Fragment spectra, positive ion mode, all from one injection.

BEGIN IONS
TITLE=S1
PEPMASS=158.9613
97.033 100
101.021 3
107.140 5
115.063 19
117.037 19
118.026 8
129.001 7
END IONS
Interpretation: Likely inorganic or metal-containing ion. A better scan would help confirm this. It comes off at 1639 s. Energy setting: 35.

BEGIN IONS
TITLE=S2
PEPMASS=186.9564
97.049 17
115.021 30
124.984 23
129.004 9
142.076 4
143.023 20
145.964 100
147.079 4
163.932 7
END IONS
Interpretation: Likely inorganic or metal-containing ion. A better scan would help confirm this. It comes off at 1665 s. Energy setting: 35.

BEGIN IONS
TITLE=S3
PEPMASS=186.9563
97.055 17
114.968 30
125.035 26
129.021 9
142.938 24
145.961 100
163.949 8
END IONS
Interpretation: Likely inorganic or metal-containing ion. A better scan would help confirm this. It comes off at 1687 s. Energy setting: 35.

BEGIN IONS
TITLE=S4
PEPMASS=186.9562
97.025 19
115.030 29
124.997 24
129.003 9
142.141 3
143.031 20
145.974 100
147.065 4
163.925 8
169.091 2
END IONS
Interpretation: Likely inorganic or metal-containing ion. A better scan would help confirm this. It comes off at 1653 s. Energy setting: 35.

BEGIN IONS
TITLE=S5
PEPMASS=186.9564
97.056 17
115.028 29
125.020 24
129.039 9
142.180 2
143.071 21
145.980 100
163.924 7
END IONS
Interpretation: Likely inorganic or metal-containing ion. A better scan would help confirm this. It comes off at 1685 s. Energy setting: 35.

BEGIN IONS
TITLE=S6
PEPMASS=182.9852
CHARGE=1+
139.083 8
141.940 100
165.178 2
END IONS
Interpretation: Likely inorganic or metal-containing ion. It comes off at 1635 s. Energy setting: 35.

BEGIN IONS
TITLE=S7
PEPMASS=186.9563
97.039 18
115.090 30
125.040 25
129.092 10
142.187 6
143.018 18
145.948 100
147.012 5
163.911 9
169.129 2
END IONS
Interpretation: Likely inorganic or metal-containing ion. A better scan would help confirm this. It comes off at 1670 s. Energy setting: 35.

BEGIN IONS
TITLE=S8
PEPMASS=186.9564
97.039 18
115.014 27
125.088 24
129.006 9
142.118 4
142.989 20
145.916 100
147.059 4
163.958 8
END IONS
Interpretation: Likely inorganic or metal-containing ion. A better scan would help confirm this. It comes off at 1668 s. Energy setting: 35.

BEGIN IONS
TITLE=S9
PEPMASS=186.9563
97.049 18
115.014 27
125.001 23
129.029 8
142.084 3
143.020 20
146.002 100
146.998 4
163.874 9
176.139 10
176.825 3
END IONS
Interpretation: Likely inorganic or metal-containing ion. A better scan would help confirm this. It comes off at 1651 s. Energy setting: 35.

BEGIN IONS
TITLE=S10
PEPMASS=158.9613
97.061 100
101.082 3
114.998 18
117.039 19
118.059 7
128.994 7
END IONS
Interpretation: Likely inorganic or metal-containing ion. A better scan would help confirm this. It comes off at 1627 s. Energy setting: 35.

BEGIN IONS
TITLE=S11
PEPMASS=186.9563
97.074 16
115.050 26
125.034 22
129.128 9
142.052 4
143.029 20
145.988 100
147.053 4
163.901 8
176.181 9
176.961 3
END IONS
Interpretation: Likely inorganic or metal-containing ion. A better scan would help confirm this. It comes off at 1660 s. Energy setting: 35.

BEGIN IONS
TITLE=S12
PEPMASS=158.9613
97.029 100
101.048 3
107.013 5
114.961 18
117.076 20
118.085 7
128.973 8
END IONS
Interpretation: Likely inorganic or metal-containing ion. A better scan would help confirm this. It comes off at 1624 s. Energy setting: 35.

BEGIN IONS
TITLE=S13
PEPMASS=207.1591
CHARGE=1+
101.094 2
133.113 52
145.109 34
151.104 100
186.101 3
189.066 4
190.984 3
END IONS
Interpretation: Best ion formula, uncertain: C10H23O4+. A better scan would help confirm this. Much of the strong signal is not assigned to this ion. It comes off at 1625 s. Energy setting: 35.

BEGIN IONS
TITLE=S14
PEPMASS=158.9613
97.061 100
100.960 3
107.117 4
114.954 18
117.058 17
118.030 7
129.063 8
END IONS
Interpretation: Likely inorganic or metal-containing ion. A better scan would help confirm this. It comes off at 1637 s. Energy setting: 35.

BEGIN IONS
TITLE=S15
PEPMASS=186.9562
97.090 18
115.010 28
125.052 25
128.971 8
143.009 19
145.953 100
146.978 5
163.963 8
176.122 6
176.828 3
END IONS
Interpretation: Likely inorganic or metal-containing ion. A better scan would help confirm this. It comes off at 1656 s. Energy setting: 35.

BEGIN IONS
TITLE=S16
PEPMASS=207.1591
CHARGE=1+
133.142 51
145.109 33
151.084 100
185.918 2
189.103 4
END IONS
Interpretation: Best ion formula, uncertain: C10H23O4+. A better scan would help confirm this. Much of the strong signal is not assigned to this ion. It comes off at 1628 s. Energy setting: 35.

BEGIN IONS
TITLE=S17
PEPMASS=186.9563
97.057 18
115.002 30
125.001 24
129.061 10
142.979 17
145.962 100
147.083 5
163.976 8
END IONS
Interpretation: Likely inorganic or metal-containing ion. A better scan would help confirm this. It comes off at 1658 s. Energy setting: 35.

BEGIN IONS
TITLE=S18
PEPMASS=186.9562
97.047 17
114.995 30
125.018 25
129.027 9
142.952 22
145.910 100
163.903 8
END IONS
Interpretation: Likely inorganic or metal-containing ion. A better scan would help confirm this. It comes off at 1692 s. Energy setting: 35.

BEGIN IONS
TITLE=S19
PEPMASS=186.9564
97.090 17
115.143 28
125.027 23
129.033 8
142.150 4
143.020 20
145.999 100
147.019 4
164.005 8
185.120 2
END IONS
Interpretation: Likely inorganic or metal-containing ion. A better scan would help confirm this. It comes off at 1672 s. Energy setting: 35.

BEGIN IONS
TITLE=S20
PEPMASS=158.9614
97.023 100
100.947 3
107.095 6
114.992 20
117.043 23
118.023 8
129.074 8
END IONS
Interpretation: Likely inorganic or metal-containing ion. A better scan would help confirm this. It comes off at 1620 s. Energy setting: 35.

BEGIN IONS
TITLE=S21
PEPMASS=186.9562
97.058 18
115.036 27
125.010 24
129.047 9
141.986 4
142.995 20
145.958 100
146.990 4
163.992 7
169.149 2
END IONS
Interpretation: Likely inorganic or metal-containing ion. A better scan would help confirm this. It comes off at 1682 s. Energy setting: 35.

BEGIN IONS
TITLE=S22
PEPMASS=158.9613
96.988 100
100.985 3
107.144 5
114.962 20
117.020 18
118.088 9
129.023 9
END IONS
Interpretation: Likely inorganic or metal-containing ion. It comes off at 1630 s. Energy setting: 35.

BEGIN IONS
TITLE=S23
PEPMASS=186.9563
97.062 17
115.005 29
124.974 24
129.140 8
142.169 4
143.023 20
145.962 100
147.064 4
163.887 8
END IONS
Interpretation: Likely inorganic or metal-containing ion. A better scan would help confirm this. It comes off at 1677 s. Energy setting: 35.

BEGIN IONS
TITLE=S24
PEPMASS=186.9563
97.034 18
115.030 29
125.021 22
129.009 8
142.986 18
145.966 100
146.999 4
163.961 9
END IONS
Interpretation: Likely inorganic or metal-containing ion. A better scan would help confirm this. It comes off at 1663 s. Energy setting: 35.

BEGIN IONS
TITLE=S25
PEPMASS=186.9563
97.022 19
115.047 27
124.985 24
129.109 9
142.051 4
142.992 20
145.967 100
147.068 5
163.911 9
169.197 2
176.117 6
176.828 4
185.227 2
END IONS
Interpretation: Likely inorganic or metal-containing ion. A better scan would help confirm this. It comes off at 1680 s. Energy setting: 35.

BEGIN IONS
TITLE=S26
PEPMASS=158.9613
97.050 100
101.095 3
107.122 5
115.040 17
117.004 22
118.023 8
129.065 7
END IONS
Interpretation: Likely inorganic or metal-containing ion. A better scan would help confirm this. It comes off at 1634 s. Energy setting: 35.

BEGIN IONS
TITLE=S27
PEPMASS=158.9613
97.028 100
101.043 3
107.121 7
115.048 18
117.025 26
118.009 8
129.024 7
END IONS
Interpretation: Likely inorganic or metal-containing ion. A better scan would help confirm this. It comes off at 1632 s. Energy setting: 35.

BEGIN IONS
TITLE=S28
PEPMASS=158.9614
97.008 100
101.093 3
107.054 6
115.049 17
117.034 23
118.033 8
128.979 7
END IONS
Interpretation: Likely inorganic or metal-containing ion. A better scan would help confirm this. It comes off at 1622 s. Energy setting: 35.

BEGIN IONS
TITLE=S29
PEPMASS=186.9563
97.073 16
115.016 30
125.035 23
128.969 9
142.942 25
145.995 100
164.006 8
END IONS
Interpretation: Likely inorganic or metal-containing ion. A better scan would help confirm this. It comes off at 1690 s. Energy setting: 35.

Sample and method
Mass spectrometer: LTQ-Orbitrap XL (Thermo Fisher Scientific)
This injection: a blank or control run
Data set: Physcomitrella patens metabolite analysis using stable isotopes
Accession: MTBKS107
